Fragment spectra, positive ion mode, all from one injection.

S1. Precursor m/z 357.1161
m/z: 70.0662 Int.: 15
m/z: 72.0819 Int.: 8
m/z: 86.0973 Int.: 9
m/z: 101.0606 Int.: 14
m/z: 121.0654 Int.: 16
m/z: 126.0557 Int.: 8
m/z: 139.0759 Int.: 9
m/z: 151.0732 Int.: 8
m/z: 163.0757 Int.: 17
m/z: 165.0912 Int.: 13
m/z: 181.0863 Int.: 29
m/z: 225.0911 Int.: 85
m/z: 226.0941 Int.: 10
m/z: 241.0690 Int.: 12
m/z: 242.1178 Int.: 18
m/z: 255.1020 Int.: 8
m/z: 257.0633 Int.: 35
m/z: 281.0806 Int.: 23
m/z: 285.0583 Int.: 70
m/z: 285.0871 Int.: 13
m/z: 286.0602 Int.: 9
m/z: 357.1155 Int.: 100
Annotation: Reads as calcium adduct ion (CaC14H25N2O4S+). It comes off at 4.0 min.

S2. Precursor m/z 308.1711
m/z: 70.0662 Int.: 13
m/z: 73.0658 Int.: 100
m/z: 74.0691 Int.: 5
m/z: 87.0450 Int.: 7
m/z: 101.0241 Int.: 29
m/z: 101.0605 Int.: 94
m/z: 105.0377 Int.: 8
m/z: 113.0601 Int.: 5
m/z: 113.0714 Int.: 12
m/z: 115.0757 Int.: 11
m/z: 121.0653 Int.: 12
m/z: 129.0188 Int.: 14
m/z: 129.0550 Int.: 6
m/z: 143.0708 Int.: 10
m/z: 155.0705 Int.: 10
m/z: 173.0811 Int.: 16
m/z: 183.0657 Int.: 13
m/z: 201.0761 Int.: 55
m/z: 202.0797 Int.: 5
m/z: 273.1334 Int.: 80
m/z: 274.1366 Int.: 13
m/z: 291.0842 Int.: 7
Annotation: Best ion formula, uncertain: C13H26NO7+. It comes off at 4.1 min.
Peak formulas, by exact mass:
  73.0658 = C4H9O+
  87.0450 = C4H7O2+
  101.0241 = C4H5O3+
  101.0605 = C5H9O2+
  113.0601 = C6H9O2+
  115.0757 = C6H11O2+
  129.0188 = C5H5O4+
  129.0550 = C6H9O3+
  143.0708 = C7H11O3+
  155.0705 = C8H11O3+
  173.0811 = C8H13O4+
  273.1334 = C13H21O6+

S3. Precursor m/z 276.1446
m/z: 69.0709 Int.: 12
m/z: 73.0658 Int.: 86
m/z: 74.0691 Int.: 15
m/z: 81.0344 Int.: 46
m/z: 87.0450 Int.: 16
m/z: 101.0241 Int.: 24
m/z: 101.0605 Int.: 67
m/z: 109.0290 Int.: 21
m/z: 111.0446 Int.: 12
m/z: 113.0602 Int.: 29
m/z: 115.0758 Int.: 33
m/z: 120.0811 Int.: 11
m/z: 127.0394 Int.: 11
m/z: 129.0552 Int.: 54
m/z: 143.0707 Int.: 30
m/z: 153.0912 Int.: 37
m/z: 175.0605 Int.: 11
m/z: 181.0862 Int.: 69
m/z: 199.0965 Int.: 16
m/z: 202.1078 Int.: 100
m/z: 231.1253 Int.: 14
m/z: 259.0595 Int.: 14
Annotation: Best ion formula, uncertain: C12H22NO6+. Another ion of the same compound would help confirm this. It comes off at 4.1 min.
Peak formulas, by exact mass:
  69.0709 = C5H9+
  73.0658 = C4H9O+
  81.0344 = C5H5O+
  87.0450 = C4H7O2+
  101.0241 = C4H5O3+
  101.0605 = C5H9O2+
  109.0290 = C6H5O2+
  111.0446 = C6H7O2+
  113.0602 = C6H9O2+
  115.0758 = C6H11O2+
  120.0811 = C8H10N+
  127.0394 = C6H7O3+
  129.0552 = C6H9O3+
  143.0707 = C7H11O3+
  153.0912 = C9H13O2+
  175.0605 = C7H11O5+
  181.0862 = C10H13O3+
  199.0965 = C10H15O4+
  202.1078 = C9H16NO4+

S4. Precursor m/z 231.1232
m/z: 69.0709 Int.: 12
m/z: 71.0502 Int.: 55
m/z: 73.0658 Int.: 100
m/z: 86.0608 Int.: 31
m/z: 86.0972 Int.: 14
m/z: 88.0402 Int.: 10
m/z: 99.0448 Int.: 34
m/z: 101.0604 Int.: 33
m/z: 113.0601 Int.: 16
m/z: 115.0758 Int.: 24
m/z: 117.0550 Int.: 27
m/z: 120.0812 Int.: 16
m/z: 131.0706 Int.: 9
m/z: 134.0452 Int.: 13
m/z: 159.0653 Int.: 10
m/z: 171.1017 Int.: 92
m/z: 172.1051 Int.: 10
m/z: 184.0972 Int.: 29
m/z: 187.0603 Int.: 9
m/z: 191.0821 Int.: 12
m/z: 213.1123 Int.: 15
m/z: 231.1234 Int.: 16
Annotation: Mass differences fit H2O to 213.1123, C2H4O2 to 171.1017, C6H10O5 to 69.0709. Low-mass fragments fit 120.0812 C8H10N+, 117.0550 C5H9O3+, 115.0758 C6H11O2+, 113.0601 C6H9O2+, 101.0604 C5H9O2+, 99.0448 C5H7O2+, 86.0972 C5H12N+, 86.0608 C4H8NO+, 73.0658 C4H9O+, 71.0502 C4H7O+, 69.0709 C5H9+. It comes off at 4.1 min.

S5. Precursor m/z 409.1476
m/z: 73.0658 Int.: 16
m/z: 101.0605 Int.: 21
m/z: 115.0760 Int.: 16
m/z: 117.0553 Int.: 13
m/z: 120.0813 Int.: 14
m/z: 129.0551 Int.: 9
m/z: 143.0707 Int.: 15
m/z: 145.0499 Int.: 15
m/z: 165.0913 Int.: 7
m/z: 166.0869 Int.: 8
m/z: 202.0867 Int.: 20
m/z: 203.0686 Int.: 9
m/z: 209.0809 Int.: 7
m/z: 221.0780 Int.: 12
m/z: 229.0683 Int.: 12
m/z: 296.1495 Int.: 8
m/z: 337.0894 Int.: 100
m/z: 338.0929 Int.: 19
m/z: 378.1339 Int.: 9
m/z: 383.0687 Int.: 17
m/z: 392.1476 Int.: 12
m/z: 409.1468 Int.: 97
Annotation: Low-mass fragments fit 129.0551 C6H9O3+, 120.0813 C8H10N+, 117.0553 C5H9O3+, 115.0760 C6H11O2+, 101.0605 C5H9O2+, 73.0658 C4H9O+. It comes off at 4.1 min.

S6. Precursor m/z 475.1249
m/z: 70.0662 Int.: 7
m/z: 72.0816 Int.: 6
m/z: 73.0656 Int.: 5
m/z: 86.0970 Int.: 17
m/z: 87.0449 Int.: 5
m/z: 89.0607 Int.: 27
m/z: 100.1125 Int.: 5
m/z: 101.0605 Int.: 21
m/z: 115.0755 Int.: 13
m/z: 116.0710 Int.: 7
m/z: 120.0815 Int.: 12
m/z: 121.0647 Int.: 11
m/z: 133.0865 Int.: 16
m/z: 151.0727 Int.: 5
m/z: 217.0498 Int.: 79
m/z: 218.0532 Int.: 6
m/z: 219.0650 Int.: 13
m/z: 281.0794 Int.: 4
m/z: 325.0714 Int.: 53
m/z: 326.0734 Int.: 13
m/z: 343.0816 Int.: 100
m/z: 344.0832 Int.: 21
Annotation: Low-mass fragments fit 133.0865 C6H13O3+, 120.0815 C8H10N+, 116.0710 C5H10NO2+, 101.0605 C5H9O2+, 89.0607 C4H9O2+, 86.0970 C5H12N+, 72.0816 C4H10N+, 70.0662 C4H8N+. It comes off at 4.1 min.

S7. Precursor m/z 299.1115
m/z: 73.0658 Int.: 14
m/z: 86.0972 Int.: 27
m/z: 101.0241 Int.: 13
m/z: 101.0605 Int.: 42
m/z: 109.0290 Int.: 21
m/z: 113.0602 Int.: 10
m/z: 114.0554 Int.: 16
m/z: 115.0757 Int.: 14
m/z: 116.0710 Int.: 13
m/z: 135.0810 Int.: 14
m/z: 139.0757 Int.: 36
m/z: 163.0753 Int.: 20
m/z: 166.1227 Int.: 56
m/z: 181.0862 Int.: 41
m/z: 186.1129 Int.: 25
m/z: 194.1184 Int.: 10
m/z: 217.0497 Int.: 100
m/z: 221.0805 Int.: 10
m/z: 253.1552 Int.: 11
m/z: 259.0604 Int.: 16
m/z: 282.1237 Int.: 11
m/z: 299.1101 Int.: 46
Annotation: Reads as calcium adduct ion (CaC8H23N2O7+). It comes off at 4.1 min.

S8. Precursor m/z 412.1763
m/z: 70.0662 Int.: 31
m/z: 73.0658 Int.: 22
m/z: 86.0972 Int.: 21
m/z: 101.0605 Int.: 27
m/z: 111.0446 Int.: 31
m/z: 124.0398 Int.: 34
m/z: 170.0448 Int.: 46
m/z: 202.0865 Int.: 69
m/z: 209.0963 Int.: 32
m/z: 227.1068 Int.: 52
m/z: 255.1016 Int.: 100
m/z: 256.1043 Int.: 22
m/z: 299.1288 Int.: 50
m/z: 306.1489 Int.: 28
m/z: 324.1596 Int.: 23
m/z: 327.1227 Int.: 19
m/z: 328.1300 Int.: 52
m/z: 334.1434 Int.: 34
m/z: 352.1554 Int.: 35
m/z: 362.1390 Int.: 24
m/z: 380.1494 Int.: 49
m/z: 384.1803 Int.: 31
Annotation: Reads as metal adduct ion. It comes off at 4.1 min.

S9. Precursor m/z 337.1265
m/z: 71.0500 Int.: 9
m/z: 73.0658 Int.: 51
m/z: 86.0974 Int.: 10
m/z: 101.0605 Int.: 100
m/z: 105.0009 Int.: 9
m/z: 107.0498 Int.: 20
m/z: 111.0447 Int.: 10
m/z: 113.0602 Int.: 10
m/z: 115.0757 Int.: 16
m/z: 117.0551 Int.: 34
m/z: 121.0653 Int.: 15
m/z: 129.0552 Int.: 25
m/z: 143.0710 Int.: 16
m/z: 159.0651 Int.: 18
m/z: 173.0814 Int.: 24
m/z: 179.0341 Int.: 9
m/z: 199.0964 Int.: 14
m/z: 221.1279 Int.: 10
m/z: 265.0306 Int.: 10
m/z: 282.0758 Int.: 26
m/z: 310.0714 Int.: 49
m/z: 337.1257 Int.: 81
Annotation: Low-mass fragments fit 143.0710 C7H11O3+, 129.0552 C6H9O3+, 117.0551 C5H9O3+, 115.0757 C6H11O2+, 113.0602 C6H9O2+, 111.0447 C6H7O2+, 107.0498 C7H7O+, 101.0605 C5H9O2+, 86.0974 C5H12N+, 73.0658 C4H9O+, 71.0500 C4H7O+. It comes off at 4.1 min.

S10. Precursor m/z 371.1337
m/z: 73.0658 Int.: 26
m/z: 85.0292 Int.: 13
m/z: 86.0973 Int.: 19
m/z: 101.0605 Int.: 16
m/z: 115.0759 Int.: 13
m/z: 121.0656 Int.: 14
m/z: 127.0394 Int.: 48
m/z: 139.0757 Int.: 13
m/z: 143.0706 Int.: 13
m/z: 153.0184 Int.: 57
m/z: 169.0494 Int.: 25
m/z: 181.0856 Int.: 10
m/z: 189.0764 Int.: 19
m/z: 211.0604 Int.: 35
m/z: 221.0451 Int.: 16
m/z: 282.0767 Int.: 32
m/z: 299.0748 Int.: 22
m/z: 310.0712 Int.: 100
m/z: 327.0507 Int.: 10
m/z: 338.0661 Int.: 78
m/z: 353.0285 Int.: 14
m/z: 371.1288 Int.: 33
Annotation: Low-mass fragments fit 127.0394 C6H7O3+, 115.0759 C6H11O2+, 101.0605 C5H9O2+, 86.0973 C5H12N+, 85.0292 C4H5O2+, 73.0658 C4H9O+. It comes off at 4.1 min.

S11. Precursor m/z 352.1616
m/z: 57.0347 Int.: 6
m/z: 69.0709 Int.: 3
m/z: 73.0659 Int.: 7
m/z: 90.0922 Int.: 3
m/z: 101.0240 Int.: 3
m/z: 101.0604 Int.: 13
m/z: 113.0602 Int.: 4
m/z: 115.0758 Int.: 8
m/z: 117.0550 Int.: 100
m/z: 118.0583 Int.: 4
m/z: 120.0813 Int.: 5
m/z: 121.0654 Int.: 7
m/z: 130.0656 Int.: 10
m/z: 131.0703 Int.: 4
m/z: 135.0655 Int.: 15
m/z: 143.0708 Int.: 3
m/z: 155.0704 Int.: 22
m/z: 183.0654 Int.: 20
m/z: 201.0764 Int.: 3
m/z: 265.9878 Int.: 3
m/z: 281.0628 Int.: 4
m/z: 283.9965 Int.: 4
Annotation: Tentative formulas, best first: C14H26NO9+ 0.12. Low-mass fragments fit 130.0656 C9H8N+, 120.0813 C8H10N+, 117.0550 C5H9O3+, 115.0758 C6H11O2+, 101.0604 C5H9O2+, 73.0659 C4H9O+. It comes off at 4.1 min.

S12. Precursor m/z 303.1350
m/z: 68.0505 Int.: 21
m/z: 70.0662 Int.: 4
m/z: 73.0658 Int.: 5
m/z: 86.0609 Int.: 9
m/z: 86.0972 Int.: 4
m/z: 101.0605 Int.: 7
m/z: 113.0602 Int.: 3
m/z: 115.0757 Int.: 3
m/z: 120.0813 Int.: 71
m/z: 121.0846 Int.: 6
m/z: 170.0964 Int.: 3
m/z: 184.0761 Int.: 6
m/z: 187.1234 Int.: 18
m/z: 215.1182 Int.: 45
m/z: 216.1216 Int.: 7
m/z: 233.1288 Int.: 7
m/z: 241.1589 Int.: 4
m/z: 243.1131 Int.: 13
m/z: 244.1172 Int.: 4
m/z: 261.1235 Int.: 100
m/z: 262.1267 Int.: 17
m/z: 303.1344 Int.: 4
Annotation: [M+H]+ of C16H18N2O4; a weak lead is Nigrosporaamide A, CC(=O)OC1CC2C(=O)NC(Cc3ccccc3)C(=O)N2C1 or something close to it. Likely class: Carboxylic acids and derivatives. It comes off at 4.1 min.
Ranked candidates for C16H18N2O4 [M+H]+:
  Nigrosporaamide A, CC(=O)OC1CC2C(=O)NC(Cc3ccccc3)C(=O)N2C1 0.61
  none of these 0.39
Peak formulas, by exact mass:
  68.0505 = C4H6N+
  70.0662 = C4H8N+
  73.0658 = C4H9O+
  86.0609 = C4H8NO+
  101.0605 = C5H9O2+
  120.0813 = C8H10N+
  184.0761 = C12H10NO+
  187.1234 = C12H15N2+
  215.1182 = C13H15N2O+
  233.1288 = C13H17N2O2+
  243.1131 = C14H15N2O2+
  261.1235 = C14H17N2O3+
  303.1344 = C16H19N2O4+ precursor

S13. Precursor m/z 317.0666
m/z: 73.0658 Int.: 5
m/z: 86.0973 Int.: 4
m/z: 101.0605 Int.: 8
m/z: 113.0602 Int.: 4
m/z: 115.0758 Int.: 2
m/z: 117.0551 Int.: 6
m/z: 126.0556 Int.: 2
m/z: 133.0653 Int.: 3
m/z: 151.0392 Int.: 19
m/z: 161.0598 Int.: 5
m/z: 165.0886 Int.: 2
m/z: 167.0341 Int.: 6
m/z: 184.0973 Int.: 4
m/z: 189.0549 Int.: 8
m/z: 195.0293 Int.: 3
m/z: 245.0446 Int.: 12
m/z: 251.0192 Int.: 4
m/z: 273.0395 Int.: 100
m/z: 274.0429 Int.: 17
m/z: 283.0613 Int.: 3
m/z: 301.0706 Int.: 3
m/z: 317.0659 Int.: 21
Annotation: Best ion formula, uncertain: C16H13O7+. It comes off at 4.1 min.
Peak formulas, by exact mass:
  151.0392 = C8H7O3+
  161.0598 = C10H9O2+
  167.0341 = C8H7O4+
  189.0549 = C11H9O3+
  245.0446 = C13H9O5+
  273.0395 = C14H9O6+
  317.0659 = C16H13O7+ precursor

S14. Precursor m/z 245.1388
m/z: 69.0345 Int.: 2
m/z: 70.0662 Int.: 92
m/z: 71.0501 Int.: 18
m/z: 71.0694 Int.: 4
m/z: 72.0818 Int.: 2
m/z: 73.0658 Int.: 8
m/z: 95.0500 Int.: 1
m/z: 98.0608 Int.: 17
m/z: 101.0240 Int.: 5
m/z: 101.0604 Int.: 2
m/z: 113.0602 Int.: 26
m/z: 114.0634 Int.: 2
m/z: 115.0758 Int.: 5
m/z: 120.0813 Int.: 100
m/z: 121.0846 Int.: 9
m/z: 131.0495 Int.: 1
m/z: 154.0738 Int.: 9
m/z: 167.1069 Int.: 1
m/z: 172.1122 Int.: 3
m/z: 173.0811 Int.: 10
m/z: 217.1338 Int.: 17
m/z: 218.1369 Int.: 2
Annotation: Low-mass fragments fit 120.0813 C8H10N+, 113.0602 C6H9O2+, 98.0608 C5H8NO+, 73.0658 C4H9O+, 71.0501 C4H7O+, 70.0662 C4H8N+. It comes off at 4.1 min.

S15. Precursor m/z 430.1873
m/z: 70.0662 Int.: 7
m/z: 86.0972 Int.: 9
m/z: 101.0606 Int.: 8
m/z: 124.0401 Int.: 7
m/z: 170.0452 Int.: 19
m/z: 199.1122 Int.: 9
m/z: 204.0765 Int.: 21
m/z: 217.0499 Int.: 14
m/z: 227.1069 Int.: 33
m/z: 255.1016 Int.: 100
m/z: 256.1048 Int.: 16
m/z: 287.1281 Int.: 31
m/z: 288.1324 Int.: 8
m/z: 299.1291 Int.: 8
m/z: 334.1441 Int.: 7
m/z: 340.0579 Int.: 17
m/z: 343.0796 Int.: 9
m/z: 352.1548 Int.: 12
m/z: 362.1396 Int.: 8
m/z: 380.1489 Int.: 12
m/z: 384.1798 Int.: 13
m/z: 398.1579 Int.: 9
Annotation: Ion C23H28NO7+, likely [M+H]+ of C23H27NO7; structure open. It comes off at 4.2 min.
Peak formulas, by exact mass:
  70.0662 = C4H8N+
  86.0972 = C5H12N+
  101.0606 = C5H9O2+
  124.0401 = C6H6NO2+
  170.0452 = C7H8NO4+
  199.1122 = C14H15O+
  217.0499 = C12H9O4+
  227.1069 = C15H15O2+
  255.1016 = C16H15O3+
  287.1281 = C17H19O4+
  299.1291 = C18H19O4+
  334.1441 = C21H20NO3+
  352.1548 = C21H22NO4+
  362.1396 = C22H20NO4+
  380.1489 = C22H22NO5+
  384.1798 = C22H26NO5+

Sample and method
Sample origin: Fusarium fujikuroi
MS platform: Q Exactive
Study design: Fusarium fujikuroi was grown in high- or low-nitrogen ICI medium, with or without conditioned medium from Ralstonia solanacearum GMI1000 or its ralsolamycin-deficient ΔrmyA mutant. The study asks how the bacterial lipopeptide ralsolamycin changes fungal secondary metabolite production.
Material: culture extract
Treatment: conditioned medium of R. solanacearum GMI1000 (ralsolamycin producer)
Medium: low-nitrogen ICI medium (6 mM NH4NO3)
Study: Fusarium
